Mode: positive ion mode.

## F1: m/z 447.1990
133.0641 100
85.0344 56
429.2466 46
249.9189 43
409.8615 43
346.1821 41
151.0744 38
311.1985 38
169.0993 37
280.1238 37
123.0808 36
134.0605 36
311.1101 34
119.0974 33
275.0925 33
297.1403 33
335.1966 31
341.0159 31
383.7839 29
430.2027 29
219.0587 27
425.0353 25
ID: Tentatively Didrovaltrate, CC(=O)OC1CC2C(COC(=O)CC(C)C)=COC(OC(=O)CC(C)C)C2C12CO2 (C22H32O8, [M+Na]+). Some main peaks are unassigned, so the spectrum may be mixed. Eluted at 274 s.

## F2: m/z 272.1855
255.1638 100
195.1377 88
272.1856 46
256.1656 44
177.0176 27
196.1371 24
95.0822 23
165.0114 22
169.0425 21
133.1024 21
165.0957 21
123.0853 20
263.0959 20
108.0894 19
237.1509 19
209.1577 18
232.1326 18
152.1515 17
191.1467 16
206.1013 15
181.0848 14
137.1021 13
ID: Best ion formula, uncertain: C14H26NO4+. This scan alone may not settle the call. Some main peaks are unassigned, so the spectrum may be mixed. Eluted at 278 s.

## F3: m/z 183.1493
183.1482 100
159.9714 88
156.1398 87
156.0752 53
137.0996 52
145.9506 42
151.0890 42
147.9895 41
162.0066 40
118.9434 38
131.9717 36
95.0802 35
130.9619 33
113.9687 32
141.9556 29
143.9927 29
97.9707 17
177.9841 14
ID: Best ion formula, uncertain: C10H19N2O+. Another ion of the same compound would help confirm this. Some main peaks are unassigned, so the spectrum may be mixed. Eluted at 281 s.

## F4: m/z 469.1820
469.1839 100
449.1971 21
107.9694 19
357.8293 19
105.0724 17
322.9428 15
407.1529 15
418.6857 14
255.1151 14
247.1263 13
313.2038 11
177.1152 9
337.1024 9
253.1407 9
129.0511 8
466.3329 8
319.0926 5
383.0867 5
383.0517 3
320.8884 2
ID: Best ion formula, uncertain: C24H30NaO8+. Another ion of the same compound would help confirm this. Eluted at 282 s.

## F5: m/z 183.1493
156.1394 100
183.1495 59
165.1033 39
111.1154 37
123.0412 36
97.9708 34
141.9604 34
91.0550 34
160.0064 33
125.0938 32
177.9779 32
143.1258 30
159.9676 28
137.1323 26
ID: Best ion formula, uncertain: C10H19N2O+. Another ion of the same compound would help confirm this. Eluted at 284 s.

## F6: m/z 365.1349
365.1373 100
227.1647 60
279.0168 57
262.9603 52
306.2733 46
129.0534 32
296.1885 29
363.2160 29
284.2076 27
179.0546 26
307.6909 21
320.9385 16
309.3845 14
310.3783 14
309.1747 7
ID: Best ion formula, uncertain: C20H22NaO5+. Another ion of the same compound would help confirm this. Some main peaks are unassigned, so the spectrum may be mixed. Eluted at 290 s.

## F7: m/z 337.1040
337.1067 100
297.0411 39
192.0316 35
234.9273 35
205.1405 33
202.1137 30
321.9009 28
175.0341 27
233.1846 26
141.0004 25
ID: Best ion formula, uncertain: C18H18NaO5+. Another ion of the same compound would help confirm this. Some main peaks are unassigned, so the spectrum may be mixed. Eluted at 295 s.

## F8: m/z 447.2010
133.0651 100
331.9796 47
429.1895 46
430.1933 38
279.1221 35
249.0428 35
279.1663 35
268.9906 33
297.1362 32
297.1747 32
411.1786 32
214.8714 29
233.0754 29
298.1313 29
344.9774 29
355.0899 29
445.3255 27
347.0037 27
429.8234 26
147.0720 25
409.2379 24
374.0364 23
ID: Best ion formula, uncertain: C24H31O8+. Some main peaks are unassigned, so the spectrum may be mixed. Eluted at 295 s.

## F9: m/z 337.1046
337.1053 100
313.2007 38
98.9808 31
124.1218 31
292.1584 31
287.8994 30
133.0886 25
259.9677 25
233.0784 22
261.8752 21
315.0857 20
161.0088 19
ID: Best ion formula, uncertain: C18H18NaO5+. Another ion of the same compound would help confirm this. Eluted at 296 s.

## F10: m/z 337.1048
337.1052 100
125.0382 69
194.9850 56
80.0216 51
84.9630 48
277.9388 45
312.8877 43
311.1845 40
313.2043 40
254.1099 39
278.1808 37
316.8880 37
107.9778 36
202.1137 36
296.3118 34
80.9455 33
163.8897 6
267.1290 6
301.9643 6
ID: Ion formula C18H18NaO5+; adduct and structure open. Another ion of the same compound would help confirm this. Some main peaks are unassigned, so the spectrum may be mixed. Eluted at 298 s.

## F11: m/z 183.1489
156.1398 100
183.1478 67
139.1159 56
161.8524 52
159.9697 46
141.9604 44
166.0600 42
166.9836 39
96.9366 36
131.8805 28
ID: Best ion formula, uncertain: C10H19N2O+. Another ion of the same compound would help confirm this. Some main peaks are unassigned, so the spectrum may be mixed. Eluted at 298 s.

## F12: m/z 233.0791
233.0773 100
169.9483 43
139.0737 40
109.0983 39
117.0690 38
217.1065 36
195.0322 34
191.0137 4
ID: Best ion formula, uncertain: C11H14NaO4+. This scan alone may not settle the call. Eluted at 301 s.

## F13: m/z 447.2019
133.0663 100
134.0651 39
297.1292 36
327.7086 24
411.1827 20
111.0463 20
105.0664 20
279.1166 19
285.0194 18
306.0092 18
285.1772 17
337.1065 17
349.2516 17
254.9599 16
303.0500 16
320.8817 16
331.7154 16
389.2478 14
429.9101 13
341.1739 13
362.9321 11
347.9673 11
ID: Best ion formula, uncertain: C24H31O8+. Some main peaks are unassigned, so the spectrum may be mixed. Eluted at 303 s.

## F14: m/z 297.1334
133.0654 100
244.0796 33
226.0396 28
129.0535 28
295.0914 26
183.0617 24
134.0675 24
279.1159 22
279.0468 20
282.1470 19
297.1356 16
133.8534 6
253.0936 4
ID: Best ion formula, uncertain: C15H21O6+. Possibly formed in the source. Some main peaks are unassigned, so the spectrum may be mixed. Eluted at 306 s.

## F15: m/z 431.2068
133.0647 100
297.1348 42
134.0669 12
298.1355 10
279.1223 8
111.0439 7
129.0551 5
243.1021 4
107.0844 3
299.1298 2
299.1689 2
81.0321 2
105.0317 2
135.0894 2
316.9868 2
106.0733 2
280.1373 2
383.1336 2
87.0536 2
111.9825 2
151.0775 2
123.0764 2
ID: C24H31O7+; most likely C24H30O7 as [M+H]+. No structure assigned. Class: Benzene and substituted derivatives. Eluted at 307 s.
Annotated peaks: 111.0439 = C6H7O2+; 129.0551 = C6H9O3+; 133.0647 = C9H9O+; 279.1223 = C15H19O5+ (loss of C9H12O2); 297.1348 = C15H21O6+ (loss of C9H10O)

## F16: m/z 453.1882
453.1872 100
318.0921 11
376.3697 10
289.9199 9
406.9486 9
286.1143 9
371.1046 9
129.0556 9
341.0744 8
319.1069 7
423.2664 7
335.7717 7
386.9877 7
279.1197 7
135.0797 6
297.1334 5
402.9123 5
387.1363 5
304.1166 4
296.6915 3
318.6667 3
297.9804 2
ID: Best ion formula, uncertain: C24H30NaO7+. Another ion of the same compound would help confirm this. Eluted at 308 s.

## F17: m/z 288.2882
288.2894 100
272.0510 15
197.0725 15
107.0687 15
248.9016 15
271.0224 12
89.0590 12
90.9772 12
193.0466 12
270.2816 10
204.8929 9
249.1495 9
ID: Best ion formula, uncertain: C17H38NO2+. This scan alone may not settle the call. Eluted at 309 s.

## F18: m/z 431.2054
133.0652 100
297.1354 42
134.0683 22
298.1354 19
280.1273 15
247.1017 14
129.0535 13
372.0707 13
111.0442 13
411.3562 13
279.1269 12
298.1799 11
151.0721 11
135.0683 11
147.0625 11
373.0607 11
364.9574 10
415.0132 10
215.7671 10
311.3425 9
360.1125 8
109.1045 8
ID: Best ion formula, uncertain: C24H31O7+. Eluted at 316 s.

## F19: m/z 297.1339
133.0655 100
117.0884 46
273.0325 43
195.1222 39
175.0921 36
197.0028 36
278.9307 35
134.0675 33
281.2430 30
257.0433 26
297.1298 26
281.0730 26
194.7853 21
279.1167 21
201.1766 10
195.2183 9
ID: Best ion formula, uncertain: C15H21O6+. Possibly formed in the source. Some main peaks are unassigned, so the spectrum may be mixed. Eluted at 317 s.

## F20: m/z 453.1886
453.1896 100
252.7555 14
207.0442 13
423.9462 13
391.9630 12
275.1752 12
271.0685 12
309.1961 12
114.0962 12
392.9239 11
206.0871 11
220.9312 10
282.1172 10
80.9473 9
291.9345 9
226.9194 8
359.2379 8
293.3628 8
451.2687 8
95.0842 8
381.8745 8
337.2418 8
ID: Best ion formula, uncertain: C24H30NaO7+. Another ion of the same compound would help confirm this. Eluted at 317 s.

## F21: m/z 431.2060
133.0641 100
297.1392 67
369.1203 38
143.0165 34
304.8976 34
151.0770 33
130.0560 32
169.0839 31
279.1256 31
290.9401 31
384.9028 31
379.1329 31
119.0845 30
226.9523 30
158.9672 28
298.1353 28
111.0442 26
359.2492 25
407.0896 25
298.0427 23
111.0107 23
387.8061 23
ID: Best ion formula, uncertain: C24H31O7+. Some main peaks are unassigned, so the spectrum may be mixed. Eluted at 317 s.

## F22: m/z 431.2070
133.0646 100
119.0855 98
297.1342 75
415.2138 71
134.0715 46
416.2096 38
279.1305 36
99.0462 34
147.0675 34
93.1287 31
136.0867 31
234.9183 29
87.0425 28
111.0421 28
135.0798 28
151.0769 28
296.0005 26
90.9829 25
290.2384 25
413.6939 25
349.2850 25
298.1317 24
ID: Best ion formula, uncertain: C24H31O7+. Some main peaks are unassigned, so the spectrum may be mixed. Eluted at 321 s.

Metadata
Source given for the study: Homo sapiens
Instrument: maXis
Preparation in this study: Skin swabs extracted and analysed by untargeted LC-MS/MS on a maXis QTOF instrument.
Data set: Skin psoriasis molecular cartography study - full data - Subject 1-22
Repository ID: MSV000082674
